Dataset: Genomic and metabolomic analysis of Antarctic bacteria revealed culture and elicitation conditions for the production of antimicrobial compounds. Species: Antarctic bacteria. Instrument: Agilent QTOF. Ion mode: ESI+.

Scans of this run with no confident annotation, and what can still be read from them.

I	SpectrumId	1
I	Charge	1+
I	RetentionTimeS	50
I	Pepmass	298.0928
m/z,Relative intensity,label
136.0449,999,
60.9969,282,
75.0121,178,
119.0182,75,
137.0424,52,C8H9S+ loss of C3H7N5O3
76.9909,36,
71.0234,35,
120.0130,28,
67.0139,25,
109.0402,24,
Assignment: [M+H]+ of C11H15N5O3S; best candidate, uncertain: 5'-methylthioadenosine, CSCC1OC(n2cnc3c(N)ncnc32)C(O)C1O. A better scan would help confirm this. (p = 0.62).
Ranked candidates for C11H15N5O3S [M+H]+: 5'-methylthioadenosine, CSCC1OC(n2cnc3c(N)ncnc32)C(O)C1O, p=0.62; other, p=0.38

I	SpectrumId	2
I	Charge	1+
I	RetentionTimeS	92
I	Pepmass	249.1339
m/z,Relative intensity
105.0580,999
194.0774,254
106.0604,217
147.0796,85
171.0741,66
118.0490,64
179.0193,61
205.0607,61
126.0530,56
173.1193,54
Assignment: Formula candidates: C12H17N4O2+ (score 0.61, explains 61%).

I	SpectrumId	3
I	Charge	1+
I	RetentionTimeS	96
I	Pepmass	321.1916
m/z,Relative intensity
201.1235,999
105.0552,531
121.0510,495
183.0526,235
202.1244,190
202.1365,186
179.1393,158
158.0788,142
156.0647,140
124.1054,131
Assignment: Formula candidates: C16H25N4O3+ (score 0.12, explains 66%).
